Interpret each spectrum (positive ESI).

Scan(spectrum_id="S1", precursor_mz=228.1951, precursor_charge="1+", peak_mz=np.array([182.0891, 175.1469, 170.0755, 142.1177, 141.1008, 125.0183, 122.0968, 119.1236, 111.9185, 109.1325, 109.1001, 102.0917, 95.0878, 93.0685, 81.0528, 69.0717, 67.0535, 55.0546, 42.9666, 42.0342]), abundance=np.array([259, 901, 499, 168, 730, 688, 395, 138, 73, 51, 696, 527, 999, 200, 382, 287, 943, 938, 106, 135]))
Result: The ion is C13H26NO2+. (p = 0.96). It comes off at 26.1 min.
Annotated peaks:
42.0342 = C2H4N+
55.0546 = C4H7+
67.0535 = C5H7+
102.0917 = C5H12NO+
109.1001 = C8H13+
122.0968 = C8H12N+
175.1469 = C13H19+ (2 H2O + NH3 lost)

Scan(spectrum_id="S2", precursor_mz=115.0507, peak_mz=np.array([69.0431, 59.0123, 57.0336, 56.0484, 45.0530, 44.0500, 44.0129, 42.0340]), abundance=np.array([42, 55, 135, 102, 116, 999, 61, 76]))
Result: C4H7N2O2+; most likely C4H6N2O2 as [M+H]+. No structure assigned. This scan alone may not settle the call. (p = 0.71). It comes off at 28.6 min.
Annotated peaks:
42.0340 = C2H4N+ (C2H3NO2 lost)
44.0129 = CH2NO+ (C3H5NO lost)
44.0500 = C2H6N+ (C2HNO2 lost)
56.0484 = C3H6N+ (CHNO2 lost)
57.0336 = C3H5O+ (CH2N2O lost)
59.0123 = C2H3O2+ (C2H4N2 lost)
Candidates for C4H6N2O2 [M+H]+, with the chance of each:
0.29 Dioxy-creatinine, CN1CC(O)=NC1=O
0.06 2,5-Diketopiperazine, OC1=NCC(O)=NC1
0.65 other

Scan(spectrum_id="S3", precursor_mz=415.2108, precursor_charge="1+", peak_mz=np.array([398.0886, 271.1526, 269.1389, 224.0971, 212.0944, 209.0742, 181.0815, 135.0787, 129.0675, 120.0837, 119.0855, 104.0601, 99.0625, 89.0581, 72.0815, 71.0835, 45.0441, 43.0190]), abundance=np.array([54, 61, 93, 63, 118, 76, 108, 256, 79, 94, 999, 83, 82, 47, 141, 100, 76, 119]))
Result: Tentative composition C24H31O6+. (p = 0.89). It comes off at 29.7 min.
Annotated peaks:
119.0855 = C9H11+
269.1389 = C14H21O5+
271.1526 = C14H23O5+
Candidates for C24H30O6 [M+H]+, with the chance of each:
0.16 Dimethyldibenzylidene sorbitol, Cc1ccc(C2OC3COC(c4ccc(C)c(C)c4)OC3C(C(O)CO)O2)cc1C
0.14 CCc1ccc(C2OC3COC(c4ccc(CC)cc4)OC3C(C(O)CO)O2)cc1
0.70 other

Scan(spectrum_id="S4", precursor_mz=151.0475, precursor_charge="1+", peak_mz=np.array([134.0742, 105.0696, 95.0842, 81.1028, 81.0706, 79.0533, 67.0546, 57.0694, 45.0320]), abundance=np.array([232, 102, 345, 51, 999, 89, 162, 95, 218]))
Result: Unassigned. It comes off at 30.0 min.

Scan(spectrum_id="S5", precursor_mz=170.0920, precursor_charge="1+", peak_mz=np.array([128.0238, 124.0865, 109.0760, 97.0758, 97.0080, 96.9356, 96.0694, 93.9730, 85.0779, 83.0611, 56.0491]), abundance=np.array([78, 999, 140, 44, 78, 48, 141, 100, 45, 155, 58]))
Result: C7H12N3O2+; most likely C7H11N3O2 as [M+H]+. No structure assigned. This scan alone may not settle the call. (p = 0.93). It comes off at 33.8 min.
Annotated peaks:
56.0491 = C3H6N+
83.0611 = C4H7N2+ (C3H5NO2 lost)
109.0760 = C6H9N2+ (CH3NO2 lost)
124.0865 = C6H10N3+ (CH2O2 lost)
Candidates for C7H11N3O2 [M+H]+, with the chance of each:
0.32 1-Methyl-L-histidine, Cn1cnc(CC(N)C(=O)O)c1
0.03 2-amino-3-(2-methyl-1H-imidazol-5-yl)propanoic acid, Cc1ncc(CC(N)C(=O)O)[nH]1
0.65 other

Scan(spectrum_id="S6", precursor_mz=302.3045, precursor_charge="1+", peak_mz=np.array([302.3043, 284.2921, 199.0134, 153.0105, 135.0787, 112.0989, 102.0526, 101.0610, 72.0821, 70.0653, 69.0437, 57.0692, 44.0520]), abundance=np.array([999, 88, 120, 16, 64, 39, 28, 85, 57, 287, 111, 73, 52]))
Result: By mass alone: 70.0653 C4H8N+, 69.0437 C3H5N2+, 57.0692 C4H9+. Often a marker: 70.0653 (proline immonium); isomers are possible. It comes off at 35.0 min.

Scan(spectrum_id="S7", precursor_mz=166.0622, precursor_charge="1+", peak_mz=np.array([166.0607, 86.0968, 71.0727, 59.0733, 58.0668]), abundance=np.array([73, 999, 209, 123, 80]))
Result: Tentative composition C5H13NO3P+. Another ion of the same compound would help confirm this. (p = 0.79). It comes off at 35.3 min.
Annotated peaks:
86.0968 = C5H12N+ (HPO3 lost)
166.0607 = C5H13NO3P+ precursor

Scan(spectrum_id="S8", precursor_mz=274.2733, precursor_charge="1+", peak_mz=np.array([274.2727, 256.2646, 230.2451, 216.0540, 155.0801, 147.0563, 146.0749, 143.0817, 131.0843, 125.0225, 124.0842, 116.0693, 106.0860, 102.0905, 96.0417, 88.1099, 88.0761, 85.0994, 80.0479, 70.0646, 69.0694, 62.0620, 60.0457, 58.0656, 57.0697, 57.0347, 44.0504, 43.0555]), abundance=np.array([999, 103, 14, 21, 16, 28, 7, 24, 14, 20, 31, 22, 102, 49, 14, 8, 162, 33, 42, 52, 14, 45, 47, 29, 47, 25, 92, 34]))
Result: [M+H]+ of C16H35NO2; probably Lauryldiethanolamine, CCCCCCCCCCCCN(CCO)CCO or a near isomer. (p = 0.81). It comes off at 37.5 min.
Annotated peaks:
44.0504 = C2H6N+
57.0697 = C4H9+
58.0656 = C3H8N+
69.0694 = C5H9+
70.0646 = C4H8N+
88.0761 = C4H10NO+
102.0905 = C5H12NO+
106.0860 = C4H12NO2+
256.2646 = C16H34NO+ (H2O lost)
274.2727 = C16H36NO2+ precursor
Candidates, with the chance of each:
0.46 Lauryldiethanolamine, CCCCCCCCCCCCN(CCO)CCO as [M+H]+
0.19 Palmitic acid, CCCCCCCCCCCCCCCC(=O)O as [M+NH4]+
0.35 other

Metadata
Organism or sample type: Homo sapiens
MS platform: 6545 Q-TOF LC/MS
Study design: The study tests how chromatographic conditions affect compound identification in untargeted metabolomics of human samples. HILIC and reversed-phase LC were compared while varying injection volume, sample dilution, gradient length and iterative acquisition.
Dose: 15 uL injection
Data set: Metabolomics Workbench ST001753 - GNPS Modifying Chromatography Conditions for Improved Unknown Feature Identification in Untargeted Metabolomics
Keywords: GNPS
